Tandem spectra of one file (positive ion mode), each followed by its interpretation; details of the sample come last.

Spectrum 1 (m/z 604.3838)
57.069 / 16 (C4H9+), 74.060 / 6, 80.056 / 5, 87.044 / 39 (C4H7O2+), 88.046 / 6, 95.084 / 7, 111.080 / 5 (C7H11O+), 121.065 / 16 (C8H9O+), 123.117 / 5 (C9H15+), 137.059 / 17 (C8H9O2+), 163.074 / 12, 177.126 / 100 (C12H17O+), 178.131 / 13, 201.128 / 5 (C14H17O+), 207.102 / 19 (C12H15O3+), 219.138 / 14 (C14H19O2+), 263.164 / 13 (C16H23O3+), 264.165 / 6, 276.194 / 19, 350.232 / 55 (C20H32NO4+), 351.235 / 14, 588.495 / 17
Tentative composition C34H54NO8+. Class: Benzene and substituted derivatives. It comes off at 611 s.

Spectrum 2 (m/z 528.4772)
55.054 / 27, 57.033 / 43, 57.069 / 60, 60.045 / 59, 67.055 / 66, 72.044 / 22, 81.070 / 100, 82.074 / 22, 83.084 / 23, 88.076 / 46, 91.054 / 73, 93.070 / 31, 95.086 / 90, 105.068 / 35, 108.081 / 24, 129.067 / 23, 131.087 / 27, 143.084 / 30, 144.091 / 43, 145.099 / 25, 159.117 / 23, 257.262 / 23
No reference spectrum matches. Tentative formulas, best first: C35H62NO2+ 0.58. If right, neutral C35H61NO2, [M+H]+. Assuming C35H62NO2+: peaks explained: 159.117 C12H15+, 108.081 C7H10N+, 95.086 C7H11+, 93.070 C7H9+, 91.054 C7H7+, 88.076 C4H10NO+, 81.070 C6H9+, 72.044 C3H6NO+, 67.055 C5H7+, 60.045 C2H6NO+, 57.069 C4H9+, 57.033 C3H5O+, 55.054 C4H7+. It comes off at 607 s.

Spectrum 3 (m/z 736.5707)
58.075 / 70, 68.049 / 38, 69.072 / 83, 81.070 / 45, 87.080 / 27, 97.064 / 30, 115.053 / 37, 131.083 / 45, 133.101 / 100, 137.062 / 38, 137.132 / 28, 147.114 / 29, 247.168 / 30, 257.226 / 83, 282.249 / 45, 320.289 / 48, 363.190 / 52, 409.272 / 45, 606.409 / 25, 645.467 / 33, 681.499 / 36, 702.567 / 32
Tentative composition C43H78NO8+. A better scan would help confirm this. It comes off at 608 s.

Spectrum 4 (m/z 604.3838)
87.042 / 9, 95.084 / 5, 99.117 / 12 (C7H15+), 121.065 / 5 (C8H9O+), 177.127 / 30 (C12H17O+ (piece *Cc1cc(C)c(O)c(C(C)(C)C)c1)), 207.102 / 80 (C12H15O3+), 208.102 / 15, 220.143 / 8, 263.164 / 100 (C16H23O3+ (piece *CCOC(=O)CCc1cc(C)c(O)c(C(C)(C)C)c1)), 264.166 / 12, 280.182 / 9, 311.256 / 13, 350.232 / 16 (C20H32NO4+), 351.239 / 5 (C17H35O7+), 423.345 / 7 (C26H47O4+), 475.225 / 13, 477.230 / 5, 530.280 / 7, 587.470 / 7, 588.351 / 5 (C33H50NO8+ (loss of CH4)), 589.496 / 11
Likely Cc1cc(CCC(=O)OCCOCCOCCOC(=O)CCc2cc(C)c(O)c(C(C)(C)C)c2)cc(C(C)(C)C)c1O (C34H50O8, [M+NH4]+). Class: Benzene and substituted derivatives. It comes off at 604 s.
Ranked candidates for C34H50O8 [M+NH4]+: Cc1cc(CCC(=O)OCCOCCOCCOC(=O)CCc2cc(C)c(O)c(C(C)(C)C)c2)cc(C(C)(C)C)c1O 70%; Cc1cc(O)c(C(C)(C)C)cc1CCC(=O)OCCOCCOCCOC(=O)CCc1cc(C(C)(C)C)c(O)cc1C 5%; not listed 25%

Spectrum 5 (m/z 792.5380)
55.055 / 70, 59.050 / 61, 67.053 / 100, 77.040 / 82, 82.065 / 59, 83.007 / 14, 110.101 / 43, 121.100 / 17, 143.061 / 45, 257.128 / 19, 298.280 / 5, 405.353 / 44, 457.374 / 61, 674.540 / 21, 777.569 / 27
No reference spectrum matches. No formula scored well. By mass alone: 82.065 C5H8N+, 59.050 C3H7O+, 55.055 C4H7+. It comes off at 603 s.

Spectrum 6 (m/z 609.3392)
81.071 / 3, 83.084 / 2, 93.069 / 3 (C7H9+), 95.087 / 3, 109.099 / 3, 119.085 / 3 (C9H11+), 121.102 / 3, 149.097 / 3, 159.026 / 5 (C4H8NaO5+), 160.121 / 5, 179.179 / 3 (C13H23+), 207.113 / 2, 209.132 / 2 (C16H17+), 280.267 / 2, 281.285 / 3, 283.202 / 3 (C18H28NaO+), 313.276 / 3, 339.295 / 2, 397.249 / 3 (C27H34NaO+), 506.527 / 2, 591.509 / 2, 609.338 / 100 (C34H50NaO8+ precursor)
Tentative composition C34H50NaO8+. It comes off at 610 s.

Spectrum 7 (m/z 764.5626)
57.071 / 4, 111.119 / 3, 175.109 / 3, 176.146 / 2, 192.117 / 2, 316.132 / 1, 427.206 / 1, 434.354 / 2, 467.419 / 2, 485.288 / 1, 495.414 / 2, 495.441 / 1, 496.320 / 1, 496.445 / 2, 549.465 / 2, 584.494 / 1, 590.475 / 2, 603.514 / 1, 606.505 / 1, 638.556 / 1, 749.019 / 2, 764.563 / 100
Tentative composition C44H79NO7P+. A better scan would help confirm this. It comes off at 608 s.

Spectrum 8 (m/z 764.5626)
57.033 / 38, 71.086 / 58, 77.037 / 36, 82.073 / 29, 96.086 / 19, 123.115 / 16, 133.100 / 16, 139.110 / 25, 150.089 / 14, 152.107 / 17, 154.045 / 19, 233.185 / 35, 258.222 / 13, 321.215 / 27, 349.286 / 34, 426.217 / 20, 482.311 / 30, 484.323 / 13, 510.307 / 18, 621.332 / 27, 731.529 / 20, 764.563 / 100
Tentative composition C44H79NO7P+. A better scan would help confirm this. It comes off at 608 s.

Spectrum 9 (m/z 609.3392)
69.044 / 6, 71.086 / 3 (C5H11+), 85.101 / 6 (C6H13+), 129.072 / 3, 141.161 / 3, 161.094 / 5 (C9H14NaO+), 177.126 / 6 (C10H18NaO+), 187.146 / 4, 199.109 / 3 (C12H16NaO+), 202.130 / 4, 225.161 / 4, 283.203 / 8 (C18H28NaO+), 300.264 / 4, 313.282 / 2, 327.336 / 3, 340.291 / 4, 345.192 / 3 (C17H29O7+), 352.239 / 3, 369.204 / 2 (C21H30NaO4+), 405.176 / 3, 559.304 / 5, 609.338 / 100 (C34H50NaO8+ precursor)
Tentative composition C34H50NaO8+. It comes off at 603 s.

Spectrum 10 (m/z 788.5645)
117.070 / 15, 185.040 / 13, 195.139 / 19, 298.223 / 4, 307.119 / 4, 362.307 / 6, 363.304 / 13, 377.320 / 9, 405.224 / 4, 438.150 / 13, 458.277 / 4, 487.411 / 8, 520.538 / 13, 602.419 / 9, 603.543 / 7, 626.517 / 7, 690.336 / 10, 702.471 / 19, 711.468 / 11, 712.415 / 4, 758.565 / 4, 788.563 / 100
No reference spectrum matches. No formula scored well. By mass alone: 117.070 C9H9+. It comes off at 602 s.

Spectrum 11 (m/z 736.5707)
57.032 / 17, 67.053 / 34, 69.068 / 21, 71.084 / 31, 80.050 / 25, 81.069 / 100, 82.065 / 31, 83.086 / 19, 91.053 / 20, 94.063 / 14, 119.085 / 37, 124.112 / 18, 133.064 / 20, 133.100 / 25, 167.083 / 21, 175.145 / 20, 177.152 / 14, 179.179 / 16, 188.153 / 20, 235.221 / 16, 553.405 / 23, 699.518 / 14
Tentative composition C43H78NO8+. A better scan would help confirm this. It comes off at 608 s.

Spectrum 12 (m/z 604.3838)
57.069 / 15 (C4H9+ (piece *C(C)(C)C)), 69.071 / 7, 73.027 / 11 (C3H5O2+), 79.054 / 7 (C6H7+), 87.044 / 29 (C4H7O2+), 96.082 / 9, 121.064 / 23 (C8H9O+), 128.061 / 6, 137.060 / 17 (C8H9O2+), 161.097 / 14 (C11H13O+), 163.075 / 23 (C10H11O2+), 177.127 / 100 (C12H17O+ (piece *Cc1cc(C)c(O)c(C(C)(C)C)c1)), 178.132 / 23, 179.135 / 12, 204.116 / 6, 212.139 / 4, 219.138 / 16 (C14H19O2+ (piece *C(=O)CCc1cc(C)c(O)c(C(C)(C)C)c1))
Likely Cc1cc(CCC(=O)OCCOCCOCCOC(=O)CCc2cc(C)c(O)c(C(C)(C)C)c2)cc(C(C)(C)C)c1O (C34H50O8, [M+NH4]+). A better scan would help confirm this. It comes off at 604 s.
Ranked candidates for C34H50O8 [M+NH4]+: Cc1cc(CCC(=O)OCCOCCOCCOC(=O)CCc2cc(C)c(O)c(C(C)(C)C)c2)cc(C(C)(C)C)c1O 74%; not listed 26%

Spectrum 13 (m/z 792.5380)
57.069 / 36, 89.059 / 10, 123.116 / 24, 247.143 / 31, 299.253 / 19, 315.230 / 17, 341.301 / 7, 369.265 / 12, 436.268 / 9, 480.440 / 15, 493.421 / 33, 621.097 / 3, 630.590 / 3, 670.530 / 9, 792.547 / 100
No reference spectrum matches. No formula scored well. By mass alone: 89.059 C4H9O2+, 57.069 C4H9+. Possible markers: 89.059 (polyethylene glycol unit). It comes off at 603 s.

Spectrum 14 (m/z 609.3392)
57.070 / 50 (C4H9+), 67.053 / 23, 69.069 / 100 (C5H9+), 71.087 / 47, 91.054 / 61 (C7H7+), 105.068 / 28, 107.084 / 22, 117.069 / 53 (C9H9+), 119.085 / 53 (C9H11+), 129.071 / 26, 145.064 / 48 (C10H9O+), 155.083 / 32, 171.113 / 27, 181.099 / 48, 183.118 / 26, 187.144 / 48, 192.984 / 21, 203.162 / 46, 230.091 / 34 (C12H15NaO3+•), 272.238 / 39, 310.271 / 34, 551.458 / 27
Tentative composition C34H50NaO8+. It comes off at 603 s.

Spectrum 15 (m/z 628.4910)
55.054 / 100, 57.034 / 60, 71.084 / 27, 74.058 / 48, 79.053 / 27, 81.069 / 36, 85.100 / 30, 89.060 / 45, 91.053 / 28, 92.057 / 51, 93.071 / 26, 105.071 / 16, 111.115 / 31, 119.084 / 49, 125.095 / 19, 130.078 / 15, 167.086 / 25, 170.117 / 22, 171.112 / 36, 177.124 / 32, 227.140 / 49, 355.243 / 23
Tentative composition C39H66NO5+. A better scan would help confirm this. It comes off at 611 s.

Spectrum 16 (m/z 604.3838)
57.071 / 5 (C4H9+), 71.087 / 13, 87.044 / 52 (C4H7O2+), 121.064 / 22 (C8H9O+), 137.059 / 11 (C8H9O2+), 163.074 / 27 (C10H11O2+), 177.127 / 100 (C12H17O+), 178.129 / 20, 207.100 / 17 (C12H15O3+), 219.136 / 15, 263.163 / 7 (C16H23O3+), 276.197 / 11 (C17H26NO2+), 350.234 / 46 (C20H32NO4+), 588.498 / 12
Tentative composition C34H54NO8+. Class: Benzene and substituted derivatives. It comes off at 612 s.

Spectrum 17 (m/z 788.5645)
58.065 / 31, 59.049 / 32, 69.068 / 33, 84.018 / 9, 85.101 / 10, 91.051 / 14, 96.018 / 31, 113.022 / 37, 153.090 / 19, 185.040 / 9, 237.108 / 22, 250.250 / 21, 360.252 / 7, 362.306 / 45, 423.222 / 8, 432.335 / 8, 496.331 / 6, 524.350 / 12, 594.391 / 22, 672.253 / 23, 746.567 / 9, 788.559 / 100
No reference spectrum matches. No formula scored well. By mass alone: 113.022 C5H5O3+, 85.101 C6H13+, 59.049 C3H7O+, 58.065 C3H8N+. It comes off at 602 s.

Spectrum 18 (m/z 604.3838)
57.069 / 8 (C4H9+), 85.101 / 4 (C6H13+), 87.044 / 28 (C4H7O2+), 121.064 / 13 (C8H9O+), 123.080 / 5 (C8H11O+), 137.059 / 5 (C8H9O2+), 163.076 / 27 (C10H11O2+), 164.078 / 5, 177.127 / 100 (C12H17O+), 178.131 / 22, 189.092 / 4, 207.099 / 12, 209.109 / 4, 219.137 / 14 (C14H19O2+), 263.165 / 12 (C16H23O3+), 350.232 / 12 (C20H32NO4+)
[M+NH4]+ of C34H50O8; best candidate, uncertain: Cc1cc(CCC(=O)OCCOCCOCCOC(=O)CCc2cc(C)c(O)c(C(C)(C)C)c2)cc(C(C)(C)C)c1O. Class: Benzene and substituted derivatives. It comes off at 609 s.
Ranked candidates for C34H50O8 [M+NH4]+: Cc1cc(CCC(=O)OCCOCCOCCOC(=O)CCc2cc(C)c(O)c(C(C)(C)C)c2)cc(C(C)(C)C)c1O 69%; Cc1cc(CCC(=O)OCCOCCOCCOC(=O)CCc2cc(C)c(O)c(C(C)(C)C)c2)cc(CC(C)C)c1O 3%; not listed 28%

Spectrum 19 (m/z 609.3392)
55.054 / 35 (C4H7+), 57.070 / 73 (C4H9+), 67.054 / 81 (C5H7+), 71.012 / 30 (C3H3O2+), 71.085 / 59 (C5H11+), 79.053 / 78 (C6H7+), 80.057 / 21, 81.070 / 28 (C6H9+), 85.100 / 28 (C6H13+), 91.054 / 94 (C7H7+), 92.057 / 29, 95.085 / 49 (C7H11+), 105.068 / 55, 111.042 / 33 (C4H8NaO2+), 117.072 / 23, 119.085 / 100 (C9H11+), 131.084 / 30, 133.100 / 27, 165.076 / 38 (C6H13O5+), 167.084 / 20, 195.115 / 43, 426.417 / 19
Tentative composition C34H50NaO8+. A better scan would help confirm this. It comes off at 610 s.

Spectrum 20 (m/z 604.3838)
85.100 / 9 (C6H13+), 87.042 / 7, 121.065 / 26 (C8H9O+), 131.084 / 9, 135.080 / 9 (C9H11O+), 163.074 / 16, 164.080 / 13, 177.127 / 100 (C12H17O+), 178.129 / 14, 207.102 / 28 (C12H15O3+), 219.136 / 24, 263.163 / 13 (C16H23O3+), 276.192 / 14, 297.201 / 5, 308.256 / 6, 350.228 / 10, 485.344 / 6
[M+NH4]+ of C34H50O8; best candidate, uncertain: Cc1cc(CCC(=O)OCCOCCOCCOC(=O)CCc2cc(C)c(O)c(C(C)(C)C)c2)cc(C(C)(C)C)c1O. Class: Benzene and substituted derivatives. A better scan would help confirm this. It comes off at 604 s.
Ranked candidates for C34H50O8 [M+NH4]+: Cc1cc(CCC(=O)OCCOCCOCCOC(=O)CCc2cc(C)c(O)c(C(C)(C)C)c2)cc(C(C)(C)C)c1O 69%; Cc1cc(O)c(C(C)(C)C)cc1CCC(=O)OCCOCCOCCOC(=O)CCc1cc(C(C)(C)C)c(O)cc1C 4%; not listed 27%

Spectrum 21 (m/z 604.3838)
56.050 / 6, 57.069 / 7 (C4H9+), 74.059 / 9, 81.069 / 9 (C6H9+), 83.049 / 10 (C5H7O+), 87.044 / 25 (C4H7O2+), 93.069 / 13 (C7H9+), 107.086 / 7 (C8H11+), 111.043 / 13, 121.064 / 40 (C8H9O+), 121.100 / 9, 125.058 / 9, 137.059 / 34 (C8H9O2+), 161.093 / 8, 163.074 / 26 (C10H11O2+), 177.127 / 100 (C12H17O+), 178.129 / 15, 179.133 / 6, 219.137 / 21 (C14H19O2+), 248.200 / 9 (C16H26NO+), 258.186 / 7 (C17H24NO+), 276.195 / 9 (C17H26NO2+)
Tentative composition C34H54NO8+. It comes off at 611 s.
Ranked candidates for C34H50O8 [M+NH4]+: Cc1cc(CCC(=O)OCCOCCOCCOC(=O)CCc2cc(C)c(O)c(C(C)(C)C)c2)cc(C(C)(C)C)c1O 43%; not listed 57%

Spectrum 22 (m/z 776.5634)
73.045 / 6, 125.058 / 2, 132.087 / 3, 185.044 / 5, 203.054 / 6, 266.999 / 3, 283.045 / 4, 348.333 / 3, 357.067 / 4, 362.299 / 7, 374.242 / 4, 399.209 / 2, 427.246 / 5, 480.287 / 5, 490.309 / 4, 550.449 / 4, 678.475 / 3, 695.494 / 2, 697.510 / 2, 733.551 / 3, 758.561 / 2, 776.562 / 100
Tentative composition C43H79NNaO9+. A better scan would help confirm this. It comes off at 611 s.

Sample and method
Sample origin: Tunicata
Instrument: 6545 Q-TOF LC/MS
Preparation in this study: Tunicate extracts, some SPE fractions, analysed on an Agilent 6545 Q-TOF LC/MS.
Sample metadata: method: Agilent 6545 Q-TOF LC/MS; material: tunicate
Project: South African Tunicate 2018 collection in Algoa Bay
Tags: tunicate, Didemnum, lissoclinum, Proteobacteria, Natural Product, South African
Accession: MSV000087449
